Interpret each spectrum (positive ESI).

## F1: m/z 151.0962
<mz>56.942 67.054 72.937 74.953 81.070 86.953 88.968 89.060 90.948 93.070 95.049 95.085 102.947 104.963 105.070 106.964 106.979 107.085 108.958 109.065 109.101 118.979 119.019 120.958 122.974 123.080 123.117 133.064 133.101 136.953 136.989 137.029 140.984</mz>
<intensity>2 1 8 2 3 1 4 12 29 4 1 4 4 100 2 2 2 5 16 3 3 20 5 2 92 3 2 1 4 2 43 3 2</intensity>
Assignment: C6H15O4+; most likely C6H14O4 as [M+H]+. No structure assigned. Much of the strong signal is not assigned to this ion. Eluted at 538 s.

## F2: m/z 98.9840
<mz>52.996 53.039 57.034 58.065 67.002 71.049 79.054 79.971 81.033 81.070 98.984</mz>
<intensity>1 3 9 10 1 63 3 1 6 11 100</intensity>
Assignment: Formula: undetermined. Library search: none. Eluted at 539 s.

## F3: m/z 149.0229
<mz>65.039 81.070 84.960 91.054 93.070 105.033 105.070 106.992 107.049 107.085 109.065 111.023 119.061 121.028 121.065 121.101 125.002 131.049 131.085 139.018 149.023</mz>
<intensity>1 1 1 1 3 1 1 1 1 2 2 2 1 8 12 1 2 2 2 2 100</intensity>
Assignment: Ion formula C8H5O3+; adduct and structure open. This scan alone may not settle the call. Eluted at 539 s.

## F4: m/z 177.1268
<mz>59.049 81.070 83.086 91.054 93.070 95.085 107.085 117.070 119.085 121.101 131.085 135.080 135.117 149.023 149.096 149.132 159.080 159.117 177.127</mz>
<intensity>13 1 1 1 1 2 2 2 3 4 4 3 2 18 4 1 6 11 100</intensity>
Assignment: Ion formula C12H17O+; adduct and structure open. Estimated probability 1.00. Eluted at 539 s.
Fragment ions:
59.049 C3H7O+
81.070 C6H9+ (loss of C6H8O)
83.086 C6H11+ (loss of C6H6O)
91.054 C7H7+ (loss of C5H10O)
93.070 C7H9+ (loss of C5H8O)
95.085 C7H11+ (loss of C5H6O)
107.085 C8H11+ (loss of C4H6O)
117.070 C9H9+ (loss of C3H8O)
119.085 C9H11+ (loss of C3H6O)
121.101 C9H13+ (loss of C3H4O)
131.085 C10H11+ (loss of C2H6O)
135.080 C9H11O+ (loss of C3H6)
135.117 C10H15+ (loss of C2H2O)
149.096 C10H13O+ (loss of C2H4)
149.132 C11H17+ (loss of CO)
159.117 C12H15+ (loss of H2O)
177.127 precursor

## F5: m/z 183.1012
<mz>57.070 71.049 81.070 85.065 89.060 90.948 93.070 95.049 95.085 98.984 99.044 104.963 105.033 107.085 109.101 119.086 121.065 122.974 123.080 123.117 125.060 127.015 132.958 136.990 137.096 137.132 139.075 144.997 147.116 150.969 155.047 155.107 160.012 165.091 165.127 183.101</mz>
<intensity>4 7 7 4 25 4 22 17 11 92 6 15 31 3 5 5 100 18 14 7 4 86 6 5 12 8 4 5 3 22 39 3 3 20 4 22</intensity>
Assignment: C10H15O3+; most likely C10H14O3 as [M+H]+. No structure assigned. Eluted at 540 s.

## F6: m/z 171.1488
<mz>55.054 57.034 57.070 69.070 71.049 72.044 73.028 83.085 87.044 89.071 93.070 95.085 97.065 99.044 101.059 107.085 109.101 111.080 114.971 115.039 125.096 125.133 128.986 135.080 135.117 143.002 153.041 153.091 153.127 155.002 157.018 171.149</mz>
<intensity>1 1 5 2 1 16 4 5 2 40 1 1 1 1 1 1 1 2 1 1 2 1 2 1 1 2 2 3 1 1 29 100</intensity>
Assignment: Tentatively 3-Cyclohexyl-1,1-dimethylurea, CN(C)C(=O)NC1CCCCC1 or a related isomer (C9H18N2O, [M+H]+). Estimated probability 0.57. Eluted at 542 s.
Structure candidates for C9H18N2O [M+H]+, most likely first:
3-Cyclohexyl-1,1-dimethylurea, CN(C)C(=O)NC1CCCCC1 0.29
not listed 0.71
Fragment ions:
57.070 C4H9+
69.070 C5H9+
72.044 C3H6NO+ (loss of C6H13N)
83.085 C6H11+ (loss of C3H8N2O)
89.071 C3H9N2O+ (loss of C6H10)
111.080 C7H11O+ (loss of C2H8N2)
125.096 C8H13O+ (loss of CH6N2)
171.149 precursor

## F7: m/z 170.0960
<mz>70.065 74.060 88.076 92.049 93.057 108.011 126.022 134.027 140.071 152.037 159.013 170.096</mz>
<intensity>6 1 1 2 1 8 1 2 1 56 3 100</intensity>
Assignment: Reads as calcium adduct ion (CaC6H16N3+). Estimated probability 0.72. Eluted at 543 s.

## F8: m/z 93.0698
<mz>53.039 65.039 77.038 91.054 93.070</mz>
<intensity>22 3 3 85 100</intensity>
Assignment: Ion formula C7H9+; adduct and structure open. Eluted at 543 s.

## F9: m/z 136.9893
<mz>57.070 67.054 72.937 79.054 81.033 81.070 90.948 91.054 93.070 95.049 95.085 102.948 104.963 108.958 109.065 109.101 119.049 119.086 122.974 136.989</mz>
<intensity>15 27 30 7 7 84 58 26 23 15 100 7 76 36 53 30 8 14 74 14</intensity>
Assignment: Reads as iron adduct ion (FeC2H9O3+). Estimated probability 0.97. Eluted at 543 s.

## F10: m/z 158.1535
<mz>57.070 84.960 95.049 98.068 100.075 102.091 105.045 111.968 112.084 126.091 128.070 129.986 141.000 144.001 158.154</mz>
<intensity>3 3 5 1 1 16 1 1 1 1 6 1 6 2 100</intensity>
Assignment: Tentative composition C9H20NO+. Eluted at 544 s.

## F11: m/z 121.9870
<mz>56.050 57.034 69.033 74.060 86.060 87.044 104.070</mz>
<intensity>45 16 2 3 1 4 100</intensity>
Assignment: Formula: undetermined. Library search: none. Eluted at 546 s.

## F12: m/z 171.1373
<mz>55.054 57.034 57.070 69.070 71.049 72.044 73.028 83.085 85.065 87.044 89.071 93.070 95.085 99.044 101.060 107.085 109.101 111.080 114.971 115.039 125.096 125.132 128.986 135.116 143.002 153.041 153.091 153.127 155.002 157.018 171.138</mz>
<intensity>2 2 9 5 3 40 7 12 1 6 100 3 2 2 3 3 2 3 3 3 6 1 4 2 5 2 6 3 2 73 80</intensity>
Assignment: C10H19O2+; most likely C10H18O2 as [M+H]+. No structure assigned. Eluted at 546 s.

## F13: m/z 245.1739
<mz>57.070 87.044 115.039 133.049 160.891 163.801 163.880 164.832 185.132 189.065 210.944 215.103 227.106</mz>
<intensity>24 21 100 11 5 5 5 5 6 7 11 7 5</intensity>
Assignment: C13H25O4+; most likely C13H24O4 as [M+H]+. No structure assigned. Estimated probability 0.79. Eluted at 547 s.
Fragment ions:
57.070 C4H9+
87.044 C4H7O2+
115.039 C5H7O3+
133.049 C5H9O4+

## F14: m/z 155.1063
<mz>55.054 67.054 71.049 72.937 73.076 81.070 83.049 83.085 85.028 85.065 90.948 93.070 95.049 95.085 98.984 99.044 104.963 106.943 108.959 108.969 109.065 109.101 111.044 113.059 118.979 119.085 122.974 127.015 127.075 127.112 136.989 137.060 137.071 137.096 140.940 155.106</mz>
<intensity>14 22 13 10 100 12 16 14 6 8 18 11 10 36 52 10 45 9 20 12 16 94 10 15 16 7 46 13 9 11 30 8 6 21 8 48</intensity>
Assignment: C9H15O2+; most likely C9H14O2 as [M+H]+. No structure assigned. Eluted at 548 s.

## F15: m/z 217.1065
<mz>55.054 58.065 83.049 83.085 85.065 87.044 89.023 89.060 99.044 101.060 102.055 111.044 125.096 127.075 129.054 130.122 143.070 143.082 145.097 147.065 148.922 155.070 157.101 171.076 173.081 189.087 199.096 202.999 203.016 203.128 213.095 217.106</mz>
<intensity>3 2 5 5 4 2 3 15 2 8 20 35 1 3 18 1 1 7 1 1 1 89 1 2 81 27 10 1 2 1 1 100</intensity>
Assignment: Tentatively Lactone G (AA-DEG), O=C1CCCCC(=O)OCCOCCO1 or a related isomer (C10H16O5, [M+H]+). Estimated probability 0.60. Eluted at 548 s.
Structure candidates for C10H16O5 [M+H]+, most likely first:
Lactone G (AA-DEG), O=C1CCCCC(=O)OCCOCCO1 0.46
not listed 0.54
Fragment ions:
83.049 C5H7O+
83.085 C6H11+
85.065 C5H9O+
89.060 C4H9O2+
101.060 C5H9O2+
111.044 C6H7O2+
129.054 C6H9O3+ (loss of C4H8O2)
155.070 C8H11O3+ (loss of C2H6O2)
173.081 C8H13O4+ (loss of C2H4O)
199.096 C10H15O4+ (loss of H2O)
217.106 precursor

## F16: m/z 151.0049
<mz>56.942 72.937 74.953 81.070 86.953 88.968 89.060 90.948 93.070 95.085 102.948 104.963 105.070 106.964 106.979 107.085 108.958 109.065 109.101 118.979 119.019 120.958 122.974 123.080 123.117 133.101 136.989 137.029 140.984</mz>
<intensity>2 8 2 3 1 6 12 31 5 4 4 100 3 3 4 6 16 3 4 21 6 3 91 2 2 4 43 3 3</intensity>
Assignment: Likely inorganic or metal-containing ion. Estimated probability 0.80. Eluted at 549 s.

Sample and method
Acquired on: Q Exactive HF
Study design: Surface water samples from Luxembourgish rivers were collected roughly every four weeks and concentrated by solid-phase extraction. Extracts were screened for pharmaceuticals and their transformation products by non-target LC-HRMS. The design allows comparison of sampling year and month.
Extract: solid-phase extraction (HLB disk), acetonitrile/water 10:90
Method: LC-HRMS Q Exactive HF, positive mode
Material: river surface water
Setting: river, Luxembourg monitoring
Project: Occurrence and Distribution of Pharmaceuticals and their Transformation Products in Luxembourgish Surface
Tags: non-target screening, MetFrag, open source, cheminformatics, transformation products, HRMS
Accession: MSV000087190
